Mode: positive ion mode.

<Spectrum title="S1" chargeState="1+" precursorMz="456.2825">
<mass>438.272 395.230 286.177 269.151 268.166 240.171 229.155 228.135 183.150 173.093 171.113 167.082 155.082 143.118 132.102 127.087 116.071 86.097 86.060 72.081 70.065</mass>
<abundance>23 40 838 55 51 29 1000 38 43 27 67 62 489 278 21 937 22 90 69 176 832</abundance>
<ann>"" "C19H31N4O5+" "C13H24N3O4+" "C13H21N2O4+" "C13H22N3O3+" "" "C11H21N2O3+" "" "C10H19N2O+" "" "C8H15N2O2+" "C8H11N2O2+" "C7H11N2O2+" "C7H15N2O+" "" "C6H11N2O+" "" "C5H12N+" "C4H8NO+" "C4H10N+" "C4H8N+"</ann>
</Spectrum>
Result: [M+H]+ of C21H37N5O6; a weak lead is CCC(C)C(NC(=O)CNC(=O)C(CC(C)C)NC(=O)C1CCCN1C(=O)CN)C(=O)O or something close to it. Class: Polypeptides. Observed at 3.8 min.

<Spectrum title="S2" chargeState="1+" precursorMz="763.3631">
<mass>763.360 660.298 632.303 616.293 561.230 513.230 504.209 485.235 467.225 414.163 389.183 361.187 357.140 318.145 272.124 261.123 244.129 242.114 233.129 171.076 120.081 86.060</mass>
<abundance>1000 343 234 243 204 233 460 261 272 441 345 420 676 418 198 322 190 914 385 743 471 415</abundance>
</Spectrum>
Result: By mass alone: 171.076 C7H11N2O3+, 120.081 C8H10N+, 86.060 C4H8NO+. Commonly read as 120.081 (phenylalanine immonium), though other structures fit. Observed at 3.8 min.

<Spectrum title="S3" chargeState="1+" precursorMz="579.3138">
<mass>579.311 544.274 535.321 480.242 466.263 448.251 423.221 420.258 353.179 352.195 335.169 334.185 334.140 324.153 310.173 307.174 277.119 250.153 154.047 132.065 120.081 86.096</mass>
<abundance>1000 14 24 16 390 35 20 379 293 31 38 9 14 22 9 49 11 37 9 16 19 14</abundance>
<ann>"C25H44N6NaO8+ (precursor)" "" "C24H44N6NaO6+" "C20H35N5NaO7+" "C20H37N5NaO6+" "C20H35N5NaO5+" "" "" "" "" "" "" "" "" "" "" "" "C11H21N3NaO2+" "" "C5H10NO3+" "C8H10N+" ""</ann>
</Spectrum>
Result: Best ion formula, uncertain: C25H44N6NaO8+. Another ion of the same compound would help confirm this. Observed at 3.8 min.

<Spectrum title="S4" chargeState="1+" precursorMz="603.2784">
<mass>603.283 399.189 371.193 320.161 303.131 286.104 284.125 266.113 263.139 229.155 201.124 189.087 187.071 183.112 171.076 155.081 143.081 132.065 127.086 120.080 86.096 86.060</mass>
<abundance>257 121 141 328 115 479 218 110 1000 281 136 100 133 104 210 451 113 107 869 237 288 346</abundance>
<ann>"C28H39N6O9+ (precursor)" "" "C16H27N4O6+" "C16H22N3O4+" "C13H21NO7+•" "C11H16N3O6+" "C12H18N3O5+" "C12H16N3O4+" "C14H19N2O3+" "C11H21N2O3+" "C9H17N2O3+" "C7H13N2O4+" "C7H11N2O4+" "C9H15N2O2+" "C7H11N2O3+" "C7H11N2O2+" "C6H11N2O2+" "C5H10NO3+" "C6H11N2O+" "C8H10N+" "C5H12N+" "C4H8NO+"</ann>
</Spectrum>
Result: Best ion formula, uncertain: C28H39N6O9+. Observed at 3.8 min.

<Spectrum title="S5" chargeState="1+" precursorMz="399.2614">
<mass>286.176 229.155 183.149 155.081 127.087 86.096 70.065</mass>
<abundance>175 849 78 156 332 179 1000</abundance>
<ann>"C13H24N3O4+" "C11H21N2O3+" "C10H19N2O+" "C7H11N2O2+" "C6H11N2O+" "C5H12N+" "C4H8N+"</ann>
</Spectrum>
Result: [M+H]+ of C19H34N4O5; a weak lead is CCC(C)C(NC(=O)C1CCCN1C(=O)C(NC(=O)C(C)N)C(C)C)C(=O)O or something close to it. Observed at 3.8 min.
Possible structures for C19H34N4O5 [M+H]+ (probability): 0.36 CCC(C)C(NC(=O)C1CCCN1C(=O)C(NC(=O)C(C)N)C(C)C)C(=O)O | 0.03 CC(C)CC(NC(=O)C1CCCN1C(=O)C(NC(=O)C(C)N)C(C)C)C(=O)O (in silico) | 0.61 not listed

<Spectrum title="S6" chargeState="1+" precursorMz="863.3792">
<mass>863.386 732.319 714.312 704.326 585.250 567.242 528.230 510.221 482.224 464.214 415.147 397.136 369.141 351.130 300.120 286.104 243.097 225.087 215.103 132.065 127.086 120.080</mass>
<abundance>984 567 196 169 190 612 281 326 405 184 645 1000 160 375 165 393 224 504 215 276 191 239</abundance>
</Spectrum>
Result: By mass alone: 132.065 C5H10NO3+, 120.080 C8H10N+. Commonly read as 120.080 (phenylalanine immonium), though other structures fit. Observed at 3.8 min.

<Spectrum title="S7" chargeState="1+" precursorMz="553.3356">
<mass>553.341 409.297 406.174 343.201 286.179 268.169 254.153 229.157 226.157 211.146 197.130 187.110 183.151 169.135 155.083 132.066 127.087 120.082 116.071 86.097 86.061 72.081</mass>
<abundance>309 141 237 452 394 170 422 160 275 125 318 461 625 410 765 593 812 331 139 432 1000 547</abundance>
<ann>"" "C25H37N4O+" "C20H26N2O7+•" "C20H27N2O3+" "C18H24NO2+" "" "C15H18N4+•" "C14H19N3+•" "" "" "" "C11H13N3+•" "" "" "" "C5H10NO3+" "C6H11N2O+" "C8H10N+" "C5H10NO2+" "C5H12N+" "C4H8NO+" "C4H10N+"</ann>
</Spectrum>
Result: [M+H]+ of C26H44N6O7; a weak lead is CCC(C)C(NC(=O)C(N)CC(N)=O)C(=O)N1CCCC1C(=O)N1CCCC1C(=O)NC(CC(C)C)C(=O)O or something close to it. A better scan would help confirm this. Observed at 3.8 min.
Possible structures for C26H44N6O7 [M+H]+ (probability): 0.28 CCC(C)C(NC(=O)C(N)CC(N)=O)C(=O)N1CCCC1C(=O)N1CCCC1C(=O)NC(CC(C)C)C(=O)O | 0.08 CCC(C)C(NC(=O)C1CCCN1C(=O)C1CCCN1C(=O)C(NC(=O)C(N)CC(N)=O)C(C)CC)C(=O)O (in silico) | 0.64 not listed

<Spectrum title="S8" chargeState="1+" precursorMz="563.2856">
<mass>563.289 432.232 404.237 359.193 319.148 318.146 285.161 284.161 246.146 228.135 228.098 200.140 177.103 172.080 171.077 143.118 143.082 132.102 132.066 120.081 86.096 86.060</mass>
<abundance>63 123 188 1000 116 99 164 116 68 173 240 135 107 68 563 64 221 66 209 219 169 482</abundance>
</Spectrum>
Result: By mass alone: 171.077 C7H11N2O3+, 143.118 C7H15N2O+, 143.082 C6H11N2O2+, 132.102 C6H14NO2+, 132.066 C5H10NO3+, 120.081 C8H10N+, 86.096 C5H12N+, 86.060 C4H8NO+. Commonly read as 120.081 (phenylalanine immonium), 86.096 (leucine or isoleucine immonium), though other structures fit. Observed at 3.9 min.

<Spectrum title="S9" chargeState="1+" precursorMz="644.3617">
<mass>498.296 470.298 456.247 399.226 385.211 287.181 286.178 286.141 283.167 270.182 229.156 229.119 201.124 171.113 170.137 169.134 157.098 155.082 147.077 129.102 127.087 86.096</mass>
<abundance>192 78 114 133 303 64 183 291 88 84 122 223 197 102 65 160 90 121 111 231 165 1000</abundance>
<ann>"" "" "" "C20H33NO7+•" "C19H31NO7+•" "" "C14H20N7+" "C13H16N7O+" "C15H19N6+" "" "" "" "C9H17N2O3+" "C8H15N2O2+" "" "C9H17N2O+" "C7H13N2O2+" "C7H11N2O2+" "C5H11N2O3+" "C6H13N2O+" "C6H11N2O+" "C5H12N+"</ann>
</Spectrum>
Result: Likely formula C28H49N7O10 ([M+H]+, ion C28H50N7O10+). Observed at 3.9 min.

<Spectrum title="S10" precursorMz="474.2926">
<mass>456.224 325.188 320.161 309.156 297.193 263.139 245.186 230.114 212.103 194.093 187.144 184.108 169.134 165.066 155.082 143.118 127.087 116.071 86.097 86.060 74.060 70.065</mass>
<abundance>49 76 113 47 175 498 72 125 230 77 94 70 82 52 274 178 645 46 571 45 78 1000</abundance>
<ann>"" "C15H25N4O4+" "C18H24O5+•" "" "C14H25N4O3+" "" "C12H25N2O3+" "C9H16N3O4+" "C9H14N3O3+" "C9H12N3O2+" "C9H19N2O2+" "C8H14N3O2+" "C9H17N2O+" "C8H9N2O2+" "C7H11N2O2+" "C7H15N2O+" "C6H11N2O+" "C5H10NO2+" "C5H12N+" "C4H8NO+" "C3H8NO+" "C4H8N+"</ann>
</Spectrum>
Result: Best ion formula, uncertain: C21H40N5O7+. Observed at 3.9 min.

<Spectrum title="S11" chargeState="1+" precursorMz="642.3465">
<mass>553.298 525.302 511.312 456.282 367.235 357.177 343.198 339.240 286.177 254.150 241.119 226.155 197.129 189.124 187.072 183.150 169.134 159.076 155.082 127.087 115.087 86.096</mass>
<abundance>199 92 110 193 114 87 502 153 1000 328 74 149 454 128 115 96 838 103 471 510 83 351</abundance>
<ann>"C25H41N6O8+" "C24H41N6O7+" "C25H43N4O7+" "" "" "C15H25N4O6+" "C15H27N4O5+" "C17H31N4O3+" "" "C12H20N3O3+" "C11H17N2O4+" "C11H20N3O2+" "C10H17N2O2+" "C8H17N2O3+" "C7H11N2O4+" "C10H19N2O+" "C9H17N2O+" "C6H11N2O3+" "C7H11N2O2+" "C6H11N2O+" "C5H11N2O+" "C5H12N+"</ann>
</Spectrum>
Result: Likely formula C28H47N7O10 ([M+H]+, ion C28H48N7O10+). Observed at 3.9 min.
Possible structures for C28H47N7O10 [M+H]+ (probability): 0.11 CCC(C)C(N)C(=O)NC(CC(=O)O)C(=O)NC(CCC(N)=O)C(=O)N1CCCC1C(=O)NC(C(=O)NC(C)C(=O)O)C(C)C (in silico) | 0.04 CCCC(NC(=O)C1CCCN1C(=O)C(CCC(=O)O)NC(=O)CNC(=O)C(N)C(C)CC)C(=O)NC(CCC(N)=O)C(=O)O (in silico) | 0.85 not listed

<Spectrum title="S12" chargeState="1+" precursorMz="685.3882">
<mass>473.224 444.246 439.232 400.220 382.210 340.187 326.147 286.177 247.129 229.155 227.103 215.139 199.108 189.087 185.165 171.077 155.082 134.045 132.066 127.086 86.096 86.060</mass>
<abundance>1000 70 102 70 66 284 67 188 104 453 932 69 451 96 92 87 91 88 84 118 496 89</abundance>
<ann>"C20H33N4O9+" "C19H34N5O7+" "" "C17H30N5O6+" "" "" "C13H20N5O5+" "" "" "C11H21N2O3+" "C10H15N2O4+" "C10H19N2O3+" "C9H15N2O3+" "C7H13N2O4+" "C10H21N2O+" "C7H11N2O3+" "C7H11N2O2+" "C4H8NO4+" "C5H10NO3+" "C6H11N2O+" "C5H12N+" "C4H8NO+"</ann>
</Spectrum>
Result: Best ion formula, uncertain: C30H53N8O10+. Observed at 3.9 min.

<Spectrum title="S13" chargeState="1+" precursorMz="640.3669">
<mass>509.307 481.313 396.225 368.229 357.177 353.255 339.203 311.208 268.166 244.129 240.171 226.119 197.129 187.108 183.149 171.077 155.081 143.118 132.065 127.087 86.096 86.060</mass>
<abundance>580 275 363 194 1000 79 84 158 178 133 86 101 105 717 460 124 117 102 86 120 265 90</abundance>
<ann>"C24H41N6O6+" "" "C18H30N5O5+" "" "C15H25N4O6+" "" "C16H27N4O4+" "C15H27N4O3+" "C13H22N3O3+" "C10H18N3O4+" "C12H22N3O2+" "C10H16N3O3+" "C10H17N2O2+" "C8H15N2O3+" "C10H19N2O+" "C7H11N2O3+" "C7H11N2O2+" "C7H15N2O+" "C5H10NO3+" "C6H11N2O+" "C5H12N+" "C4H8NO+"</ann>
</Spectrum>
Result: Likely formula C29H49N7O9 ([M+H]+, ion C29H50N7O9+). A better scan would help confirm this. Observed at 3.9 min.

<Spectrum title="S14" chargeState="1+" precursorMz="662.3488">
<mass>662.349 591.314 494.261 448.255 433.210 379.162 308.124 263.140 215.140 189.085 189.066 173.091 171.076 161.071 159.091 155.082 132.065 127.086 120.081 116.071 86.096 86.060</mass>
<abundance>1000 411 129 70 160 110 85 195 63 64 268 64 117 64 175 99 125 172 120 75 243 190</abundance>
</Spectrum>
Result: By mass alone: 173.091 C7H13N2O3+, 171.076 C7H11N2O3+, 159.091 C10H11N2+, 155.082 C7H11N2O2+, 132.065 C5H10NO3+, 127.086 C6H11N2O+, 120.081 C8H10N+, 116.071 C5H10NO2+, 86.096 C5H12N+, 86.060 C4H8NO+. Commonly read as 159.091 (tryptophan immonium), 120.081 (phenylalanine immonium), 86.096 (leucine or isoleucine immonium), though other structures fit. Observed at 3.9 min.

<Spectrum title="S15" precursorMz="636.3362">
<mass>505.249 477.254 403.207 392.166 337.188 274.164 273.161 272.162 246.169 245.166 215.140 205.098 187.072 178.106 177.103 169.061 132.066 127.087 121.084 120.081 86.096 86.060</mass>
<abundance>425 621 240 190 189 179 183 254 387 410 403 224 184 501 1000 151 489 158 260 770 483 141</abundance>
<ann>"C19H35N7O9+•" "" "C18H31N2O8+" "C15H26N3O9+" "C16H25N4O4+" "C13H24NO5+" "" "" "" "C15H21N2O+" "C10H19N2O3+" "C11H13N2O2+" "C7H11N2O4+" "" "C10H13N2O+" "C7H9N2O3+" "C5H10NO3+" "C6H11N2O+" "" "C8H10N+" "C5H12N+" "C4H8NO+"</ann>
</Spectrum>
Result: Likely formula C29H45N7O9 ([M+H]+, ion C29H46N7O9+). A better scan would help confirm this. Observed at 3.9 min.
Possible structures for C29H45N7O9 [M+H]+ (probability): 0.12 CC(C)C(NC(=O)C1CCCN1C(=O)CNC(=O)C(NC(=O)C1CCCN1C(=O)CNC(=O)C1CCC(=O)N1)C(C)C)C(=O)O (in silico) | 0.88 not listed

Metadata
Source: Burkholderia
Instrument: Orbitrap ID-X
Method: Orbitrap ID-X LC-MS/MS
Extract: methanol pellet extraction
Medium: 2S4G
Data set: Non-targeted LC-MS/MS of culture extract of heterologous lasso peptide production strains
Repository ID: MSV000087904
